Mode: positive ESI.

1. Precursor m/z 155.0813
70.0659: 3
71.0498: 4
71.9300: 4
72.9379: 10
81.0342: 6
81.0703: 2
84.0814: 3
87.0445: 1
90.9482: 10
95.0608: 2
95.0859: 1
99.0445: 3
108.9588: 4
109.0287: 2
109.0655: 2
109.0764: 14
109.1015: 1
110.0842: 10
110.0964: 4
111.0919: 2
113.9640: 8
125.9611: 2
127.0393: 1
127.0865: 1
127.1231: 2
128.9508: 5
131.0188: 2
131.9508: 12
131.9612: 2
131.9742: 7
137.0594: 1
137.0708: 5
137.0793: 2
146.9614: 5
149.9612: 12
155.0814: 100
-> Tentative composition C7H11N2O2+. RT 1.1 min.

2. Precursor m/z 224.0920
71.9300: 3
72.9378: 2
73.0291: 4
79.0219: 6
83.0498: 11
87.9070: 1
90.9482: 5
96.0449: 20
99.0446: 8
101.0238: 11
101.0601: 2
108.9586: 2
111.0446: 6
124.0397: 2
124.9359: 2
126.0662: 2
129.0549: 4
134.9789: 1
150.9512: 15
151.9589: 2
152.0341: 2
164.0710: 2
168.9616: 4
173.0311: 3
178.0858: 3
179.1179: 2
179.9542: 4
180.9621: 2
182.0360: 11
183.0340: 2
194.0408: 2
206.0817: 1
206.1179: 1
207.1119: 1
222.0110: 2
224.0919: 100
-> Tentative composition C11H14NO4+. This ion alone may not settle the call. (p = 0.50). RT 1.3 min.
Assigned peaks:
- 224.0919 C11H14NO4+ (precursor)
- 206.0817 C11H12NO3+ loss of H2O
- 178.0858 C10H12NO2+ loss of CH2O2
- 164.0710 C9H10NO2+ loss of C2H4O2
- 152.0341 C7H6NO3+ loss of C4H8O
- 129.0549 C6H9O3+ loss of C5H5NO
- 124.0397 C6H6NO2+
- 111.0446 C6H7O2+
- 101.0601 C5H9O2+
- 101.0238 C4H5O3+
- 99.0446 C5H7O2+
- 96.0449 C5H6NO+
- 83.0498 C5H7O+
- 73.0291 C3H5O2+

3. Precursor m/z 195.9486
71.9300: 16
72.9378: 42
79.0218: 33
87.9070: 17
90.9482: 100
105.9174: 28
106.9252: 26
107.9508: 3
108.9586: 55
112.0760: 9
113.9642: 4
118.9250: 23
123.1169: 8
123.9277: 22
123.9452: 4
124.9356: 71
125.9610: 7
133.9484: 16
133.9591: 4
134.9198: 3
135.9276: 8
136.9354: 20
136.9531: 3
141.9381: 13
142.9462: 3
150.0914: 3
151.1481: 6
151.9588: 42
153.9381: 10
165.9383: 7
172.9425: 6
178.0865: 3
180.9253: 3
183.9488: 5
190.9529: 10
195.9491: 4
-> Reads as inorganic or metal-containing ion. (p = 0.80). RT 1.5 min.

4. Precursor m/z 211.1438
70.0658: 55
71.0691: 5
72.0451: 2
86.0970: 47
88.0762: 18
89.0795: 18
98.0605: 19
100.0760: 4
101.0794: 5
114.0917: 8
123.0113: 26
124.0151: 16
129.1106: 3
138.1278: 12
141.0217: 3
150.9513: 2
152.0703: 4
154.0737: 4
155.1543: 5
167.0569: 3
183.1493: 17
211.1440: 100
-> [M+H]+ of C11H18N2O2; a weak lead is Cyclo(proline-leucine), CC(C)CC1NC(=O)C2CCCN2C1=O or something close to it. Likely class: Carboxylic acids and derivatives. (p = 0.59). RT 1.5 min.
Assigned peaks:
- 211.1440 C11H19N2O2+ (precursor)
- 183.1493 C10H19N2O+ loss of CO
- 155.1543 C9H19N2+ loss of C2O2
- 152.0703 C8H10NO2+ loss of C3H9N
- 138.1278 C9H16N+ loss of C2H3NO2
- 114.0917 C6H12NO+ loss of C5H7NO
- 100.0760 C5H10NO+
- 98.0605 C5H8NO+
- 88.0762 C4H10NO+
- 86.0970 C5H12N+
- 72.0451 C3H6NO+
- 70.0658 C4H8N+
Chance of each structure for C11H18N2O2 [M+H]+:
- Cyclo(proline-leucine), CC(C)CC1NC(=O)C2CCCN2C1=O (59%)
- not listed (41%)

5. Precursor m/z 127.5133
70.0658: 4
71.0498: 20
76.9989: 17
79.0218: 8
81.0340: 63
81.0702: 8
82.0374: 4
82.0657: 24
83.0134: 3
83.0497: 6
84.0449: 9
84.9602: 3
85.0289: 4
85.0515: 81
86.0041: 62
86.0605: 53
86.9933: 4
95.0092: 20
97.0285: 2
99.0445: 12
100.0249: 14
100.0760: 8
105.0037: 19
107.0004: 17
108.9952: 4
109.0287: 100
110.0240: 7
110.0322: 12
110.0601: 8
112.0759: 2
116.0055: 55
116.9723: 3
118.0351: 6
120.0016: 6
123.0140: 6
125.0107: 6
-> Formula: undetermined. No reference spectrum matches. RT 1.7 min.

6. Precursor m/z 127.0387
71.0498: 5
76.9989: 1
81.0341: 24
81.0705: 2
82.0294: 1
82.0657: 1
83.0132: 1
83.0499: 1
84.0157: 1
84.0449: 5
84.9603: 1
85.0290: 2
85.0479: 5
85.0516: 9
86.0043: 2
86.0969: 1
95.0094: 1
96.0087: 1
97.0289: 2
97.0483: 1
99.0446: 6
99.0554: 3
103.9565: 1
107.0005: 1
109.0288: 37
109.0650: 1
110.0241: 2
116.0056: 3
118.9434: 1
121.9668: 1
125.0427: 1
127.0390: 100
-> Losses from the precursor: H2O to 109.0288, CO to 99.0446, CH2O2 to 81.0341. Low-mass fragments fit 109.0288 C6H5O2+, 99.0446 C5H7O2+, 81.0341 C5H5O+. Formula: undetermined. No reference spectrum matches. RT 1.9 min.

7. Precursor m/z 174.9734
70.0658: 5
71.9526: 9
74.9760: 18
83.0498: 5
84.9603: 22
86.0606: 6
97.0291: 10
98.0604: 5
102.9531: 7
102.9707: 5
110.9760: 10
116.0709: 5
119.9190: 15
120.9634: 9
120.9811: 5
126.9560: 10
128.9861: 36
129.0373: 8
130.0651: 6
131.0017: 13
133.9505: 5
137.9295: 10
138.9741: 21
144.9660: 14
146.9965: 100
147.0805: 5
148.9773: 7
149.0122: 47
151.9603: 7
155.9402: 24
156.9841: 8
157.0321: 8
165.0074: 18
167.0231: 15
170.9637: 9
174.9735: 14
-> Reads as calcium adduct ion (CaC4H7O3S+). (p = 0.79). RT 1.9 min.

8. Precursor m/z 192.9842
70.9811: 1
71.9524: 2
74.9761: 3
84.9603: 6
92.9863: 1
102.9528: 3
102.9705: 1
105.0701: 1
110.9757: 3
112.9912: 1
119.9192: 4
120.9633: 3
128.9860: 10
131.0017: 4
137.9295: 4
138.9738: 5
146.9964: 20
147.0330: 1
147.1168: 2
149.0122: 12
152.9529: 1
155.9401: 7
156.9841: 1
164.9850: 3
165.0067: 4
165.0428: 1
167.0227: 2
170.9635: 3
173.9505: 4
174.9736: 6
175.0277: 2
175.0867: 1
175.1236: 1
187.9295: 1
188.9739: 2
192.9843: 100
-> Reads as calcium adduct ion (CaC4H9O4S+). (p = 0.78). RT 1.9 min.

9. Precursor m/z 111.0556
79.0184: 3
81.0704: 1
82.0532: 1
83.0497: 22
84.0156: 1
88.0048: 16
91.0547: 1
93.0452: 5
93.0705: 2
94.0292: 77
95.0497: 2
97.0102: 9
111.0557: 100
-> Losses from the precursor: NH3 to 94.0292. Candidate ion formulas, none certain: C5H7N2O+ 0.92. Top candidate: [M+H]+ of C5H6N2O. Under C5H7N2O+: assigned ions: 94.0292 C5H4NO+, 93.0452 C5H5N2+. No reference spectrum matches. RT 2.2 min.

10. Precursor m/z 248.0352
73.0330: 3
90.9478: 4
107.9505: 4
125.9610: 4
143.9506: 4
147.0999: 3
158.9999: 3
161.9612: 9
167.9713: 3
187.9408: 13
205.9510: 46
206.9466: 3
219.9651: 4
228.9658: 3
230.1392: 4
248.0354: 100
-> Reads as inorganic or metal-containing ion. (p = 0.80). RT 2.8 min.

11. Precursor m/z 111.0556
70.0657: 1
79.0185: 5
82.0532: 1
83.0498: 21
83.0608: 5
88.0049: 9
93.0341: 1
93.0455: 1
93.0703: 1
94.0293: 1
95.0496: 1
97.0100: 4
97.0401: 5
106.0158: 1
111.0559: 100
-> Likely formula C5H6N2O ([M+H]+, ion C5H7N2O+). RT 2.9 min.

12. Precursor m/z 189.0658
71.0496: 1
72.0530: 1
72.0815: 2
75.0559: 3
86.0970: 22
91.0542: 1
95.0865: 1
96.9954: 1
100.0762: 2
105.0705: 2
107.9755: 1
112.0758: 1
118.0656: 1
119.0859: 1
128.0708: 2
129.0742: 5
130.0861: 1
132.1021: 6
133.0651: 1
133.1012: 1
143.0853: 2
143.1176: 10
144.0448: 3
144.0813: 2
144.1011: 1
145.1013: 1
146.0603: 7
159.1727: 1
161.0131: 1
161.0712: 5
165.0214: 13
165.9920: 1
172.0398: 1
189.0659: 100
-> Tentative composition C10H9N2O2+. This spectrum alone may not be enough to confirm it. RT 2.9 min.

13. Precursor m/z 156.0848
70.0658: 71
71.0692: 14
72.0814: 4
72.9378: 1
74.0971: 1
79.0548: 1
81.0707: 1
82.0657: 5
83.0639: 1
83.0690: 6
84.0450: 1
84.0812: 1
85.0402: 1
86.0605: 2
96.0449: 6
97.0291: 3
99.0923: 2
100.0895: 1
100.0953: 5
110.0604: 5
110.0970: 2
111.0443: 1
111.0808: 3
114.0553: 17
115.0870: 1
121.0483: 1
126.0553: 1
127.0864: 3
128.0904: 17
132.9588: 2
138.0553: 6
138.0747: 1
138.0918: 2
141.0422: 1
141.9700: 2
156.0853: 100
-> Likely Cyclo-prolylglycine, O=C1NCC(=O)N2CCCC12 or a close isomer (C7H10N2O2, [M+H]+). Likely class: Carboxylic acids and derivatives. What was isolated is the M+1 isotope of that ion. (p = 0.86). RT 3.1 min.

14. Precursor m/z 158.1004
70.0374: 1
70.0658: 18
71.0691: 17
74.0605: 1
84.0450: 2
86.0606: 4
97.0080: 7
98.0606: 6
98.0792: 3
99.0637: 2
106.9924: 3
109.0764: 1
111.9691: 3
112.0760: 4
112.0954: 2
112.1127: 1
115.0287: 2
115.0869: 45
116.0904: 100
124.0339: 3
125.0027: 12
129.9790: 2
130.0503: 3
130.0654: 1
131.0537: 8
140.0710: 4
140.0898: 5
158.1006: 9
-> Composition C7H13N2O2+; not identified further. What was isolated is the M+1 isotope of that ion. RT 3.2 min.

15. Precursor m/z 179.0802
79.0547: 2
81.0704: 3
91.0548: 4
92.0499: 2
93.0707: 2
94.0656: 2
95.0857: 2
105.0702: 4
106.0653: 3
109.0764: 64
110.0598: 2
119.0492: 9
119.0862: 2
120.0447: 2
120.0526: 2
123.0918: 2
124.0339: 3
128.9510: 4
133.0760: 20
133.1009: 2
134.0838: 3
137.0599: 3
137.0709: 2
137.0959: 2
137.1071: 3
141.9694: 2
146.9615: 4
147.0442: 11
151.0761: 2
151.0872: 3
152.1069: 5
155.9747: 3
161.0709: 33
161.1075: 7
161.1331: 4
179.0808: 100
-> Losses from the precursor: H2O to 161.0709, CH2O2 to 133.0760. Low-mass fragments fit 161.0709 C9H9N2O+, 151.0872 C8H11N2O+, 133.0760 C8H9N2+, 109.0764 C6H9N2+, 106.0653 C7H8N+, 105.0702 C8H9+, 91.0548 C7H7+. Formula: undetermined. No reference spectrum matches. RT 3.3 min.

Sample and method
Organism or sample type: Streptomyces scabies
Instrument: Q Exactive
Extract: methanol
Genotype: wild type
Medium: YMS
Dataset: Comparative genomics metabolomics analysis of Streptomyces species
